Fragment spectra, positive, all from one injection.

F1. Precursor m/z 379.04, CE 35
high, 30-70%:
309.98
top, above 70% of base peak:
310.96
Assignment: Reads as inorganic or metal-containing ion. This scan alone may not settle the call. It comes off at 12.6 min.

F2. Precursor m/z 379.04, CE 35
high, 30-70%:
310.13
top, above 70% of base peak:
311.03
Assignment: Reads as inorganic or metal-containing ion. This scan alone may not settle the call. It comes off at 12.6 min.

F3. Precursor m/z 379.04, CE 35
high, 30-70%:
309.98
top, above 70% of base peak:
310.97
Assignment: Reads as inorganic or metal-containing ion. This scan alone may not settle the call. It comes off at 12.7 min.

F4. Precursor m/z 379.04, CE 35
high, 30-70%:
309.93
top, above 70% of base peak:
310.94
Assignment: Reads as inorganic or metal-containing ion. This scan alone may not settle the call. It comes off at 12.7 min.

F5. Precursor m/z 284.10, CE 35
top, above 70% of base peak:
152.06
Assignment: Tentative composition C10H14N5O5+. This scan alone may not settle the call. It comes off at 12.7 min.
Possible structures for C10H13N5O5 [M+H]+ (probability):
Guanosine, Nc1nc2c(ncn2C2OC(CO)C(O)C2O)c(=O)[nH]1, p=0.20
not listed, p=0.80

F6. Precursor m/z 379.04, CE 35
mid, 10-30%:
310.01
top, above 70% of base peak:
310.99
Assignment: Reads as inorganic or metal-containing ion. It comes off at 12.7 min.

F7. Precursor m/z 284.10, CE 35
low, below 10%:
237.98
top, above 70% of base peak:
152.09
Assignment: Tentative composition C10H14N5O5+. This scan alone may not settle the call. It comes off at 12.7 min.
Possible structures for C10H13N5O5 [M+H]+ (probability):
Guanosine, Nc1nc2c(ncn2C2OC(CO)C(O)C2O)c(=O)[nH]1, p=0.20
not listed, p=0.80

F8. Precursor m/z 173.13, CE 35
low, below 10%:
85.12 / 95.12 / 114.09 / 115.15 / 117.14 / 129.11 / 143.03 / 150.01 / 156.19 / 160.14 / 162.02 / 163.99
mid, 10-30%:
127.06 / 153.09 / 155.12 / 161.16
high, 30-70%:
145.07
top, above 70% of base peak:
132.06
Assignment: Tentative composition C8H17N2O2+. Another ion of the same compound would help confirm this. It comes off at 13.0 min.

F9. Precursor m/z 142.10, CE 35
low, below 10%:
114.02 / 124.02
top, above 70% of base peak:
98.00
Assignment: Tentative composition C6H12N3O+. This scan alone may not settle the call. It comes off at 13.2 min.

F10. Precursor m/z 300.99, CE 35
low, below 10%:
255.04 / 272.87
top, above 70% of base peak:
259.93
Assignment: Reads as inorganic or metal-containing ion. It comes off at 13.8 min.

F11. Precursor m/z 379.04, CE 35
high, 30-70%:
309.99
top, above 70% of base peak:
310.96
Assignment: Reads as inorganic or metal-containing ion. This scan alone may not settle the call. It comes off at 14.1 min.

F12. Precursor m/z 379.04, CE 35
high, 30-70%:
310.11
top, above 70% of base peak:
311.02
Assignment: Reads as inorganic or metal-containing ion. This scan alone may not settle the call. It comes off at 14.1 min.

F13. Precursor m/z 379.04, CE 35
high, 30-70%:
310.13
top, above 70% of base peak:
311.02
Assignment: Reads as inorganic or metal-containing ion. This scan alone may not settle the call. It comes off at 14.2 min.

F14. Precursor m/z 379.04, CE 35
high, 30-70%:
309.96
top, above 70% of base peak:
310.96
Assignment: Reads as inorganic or metal-containing ion. This scan alone may not settle the call. It comes off at 14.2 min.

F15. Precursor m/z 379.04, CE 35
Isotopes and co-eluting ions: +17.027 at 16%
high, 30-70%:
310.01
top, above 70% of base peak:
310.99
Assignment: Reads as inorganic or metal-containing ion. This scan alone may not settle the call. It comes off at 14.2 min.

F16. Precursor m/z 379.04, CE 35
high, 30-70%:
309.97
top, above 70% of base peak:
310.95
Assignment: Reads as inorganic or metal-containing ion. It comes off at 14.2 min.

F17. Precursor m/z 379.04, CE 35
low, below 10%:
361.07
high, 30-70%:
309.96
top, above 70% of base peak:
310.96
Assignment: Reads as inorganic or metal-containing ion. This scan alone may not settle the call. It comes off at 14.3 min.

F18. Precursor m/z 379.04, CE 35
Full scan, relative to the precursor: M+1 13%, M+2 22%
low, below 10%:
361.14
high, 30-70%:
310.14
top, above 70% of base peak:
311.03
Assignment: Reads as inorganic or metal-containing ion. This scan alone may not settle the call. It comes off at 14.5 min.

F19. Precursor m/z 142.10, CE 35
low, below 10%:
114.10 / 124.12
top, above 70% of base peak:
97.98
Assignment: Tentative composition C6H12N3O+. This scan alone may not settle the call. It comes off at 14.6 min.

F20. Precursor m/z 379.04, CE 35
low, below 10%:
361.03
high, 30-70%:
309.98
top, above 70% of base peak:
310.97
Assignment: Reads as inorganic or metal-containing ion. This scan alone may not settle the call. It comes off at 14.6 min.

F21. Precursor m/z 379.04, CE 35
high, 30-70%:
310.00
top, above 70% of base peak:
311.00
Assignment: Reads as inorganic or metal-containing ion. This scan alone may not settle the call. It comes off at 14.7 min.

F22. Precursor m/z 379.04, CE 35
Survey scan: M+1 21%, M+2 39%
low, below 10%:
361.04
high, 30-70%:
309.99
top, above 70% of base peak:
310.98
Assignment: Reads as inorganic or metal-containing ion. This scan alone may not settle the call. It comes off at 14.7 min.

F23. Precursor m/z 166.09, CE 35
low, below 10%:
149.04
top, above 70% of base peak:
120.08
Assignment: Tentative composition C9H12NO2+. This scan alone may not settle the call. It comes off at 14.8 min.

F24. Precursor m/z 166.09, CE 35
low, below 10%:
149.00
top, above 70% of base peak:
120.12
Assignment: Tentative composition C9H12NO2+. This scan alone may not settle the call. It comes off at 14.8 min.

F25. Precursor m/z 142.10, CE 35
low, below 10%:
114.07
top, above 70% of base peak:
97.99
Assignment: Tentative composition C6H12N3O+. This scan alone may not settle the call. It comes off at 14.8 min.

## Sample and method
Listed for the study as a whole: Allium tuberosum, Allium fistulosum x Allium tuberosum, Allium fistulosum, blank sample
MS platform: LTQ-FT (Thermo Fisher Scientific)
Run details: organism: Allium fistulosum x Allium tuberosum; cultivar: Nakamidori; tissue: leaf
Data set: Comaparaive metabolite analysis of three Allium species
Repository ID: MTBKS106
